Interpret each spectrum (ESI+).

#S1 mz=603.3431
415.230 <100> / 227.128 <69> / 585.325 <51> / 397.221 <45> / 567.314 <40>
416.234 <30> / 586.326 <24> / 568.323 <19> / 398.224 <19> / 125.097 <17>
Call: Ion formula probably C30H51O12+. RT = 313 s.
Fragment ions: 585.325: C30H49O11+; 567.314: C30H47O10+; 415.230: C21H35O8+; 397.221: C21H33O7+; 227.128: C12H19O4+; 125.097: C8H13O+

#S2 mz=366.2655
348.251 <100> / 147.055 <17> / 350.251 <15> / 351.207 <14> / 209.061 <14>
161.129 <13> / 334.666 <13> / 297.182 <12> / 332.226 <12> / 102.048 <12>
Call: Ion formula probably C21H36NO4+. A better scan would help confirm this. RT = 302 s

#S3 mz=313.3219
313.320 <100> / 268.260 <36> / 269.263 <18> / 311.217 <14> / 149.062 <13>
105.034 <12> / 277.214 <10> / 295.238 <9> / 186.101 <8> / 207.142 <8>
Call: Ion formula probably C19H41N2O+. A better scan would help confirm this. RT = 313 s

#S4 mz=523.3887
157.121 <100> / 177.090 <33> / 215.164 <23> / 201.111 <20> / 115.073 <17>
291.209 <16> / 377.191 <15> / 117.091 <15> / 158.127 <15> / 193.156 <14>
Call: C27H55O9+; most likely C27H54O9 as [M+H]+. No structure assigned. A better scan would help confirm this. (p = 0.73). RT = 343 s.
Fragment ions: 215.164: C12H23O3+; 201.111: C10H17O4+; 193.156: C13H21O+; 177.090: C11H13O2+; 157.121: C9H17O2+; 117.091: C6H13O2+; 115.073: C6H11O2+
Structure candidates for C27H54O9 [M+H]+, most likely first: C=CCOCC(C)OCC(C)OCC(C)OCC(C)OCC(C)OCC(C)OCC(C)OCC(C)O (in silico) (10%); C=CCOC(C)COC(C)COC(C)COC(C)COC(C)COC(C)COC(C)COC(C)CO (in silico) (3%); something else (87%)

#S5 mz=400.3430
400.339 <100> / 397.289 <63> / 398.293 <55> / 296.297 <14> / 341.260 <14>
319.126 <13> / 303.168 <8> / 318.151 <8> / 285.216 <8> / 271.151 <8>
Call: Ion formula probably C23H46NO4+. Some main peaks are unassigned, so the spectrum may be mixed. RT = 360 s

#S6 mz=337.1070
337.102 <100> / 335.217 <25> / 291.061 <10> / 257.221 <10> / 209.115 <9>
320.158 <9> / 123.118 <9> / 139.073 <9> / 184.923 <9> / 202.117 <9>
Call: Ion formula C18H18NaO5+; adduct and structure open. Another ion of the same compound would help confirm this. RT = 317 s

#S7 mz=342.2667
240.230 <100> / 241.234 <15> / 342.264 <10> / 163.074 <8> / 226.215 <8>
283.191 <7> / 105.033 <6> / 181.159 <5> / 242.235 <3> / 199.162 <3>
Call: Ion formula probably C19H36NO4+. (p = 0.65). RT = 279 s.
Fragment ions: 342.264: C19H36NO4+ precursor; 283.191: C16H27O4+; 240.230: C15H30NO+; 226.215: C14H28NO+; 181.159: C12H21O+; 163.074: C10H11O2+; 105.033: C7H5O+

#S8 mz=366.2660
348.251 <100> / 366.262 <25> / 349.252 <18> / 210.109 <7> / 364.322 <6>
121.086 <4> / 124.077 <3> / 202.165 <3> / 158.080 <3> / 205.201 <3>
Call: Ion formula probably C21H36NO4+. A better scan would help confirm this. (p = 0.71). RT = 301 s.
Fragment ions: 366.262: C21H36NO4+ precursor; 348.251: C21H34NO3+; 210.109: C11H16NO3+

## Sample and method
Species: Homo sapiens
MS platform: maXis
Run details: material: skin swab
Study: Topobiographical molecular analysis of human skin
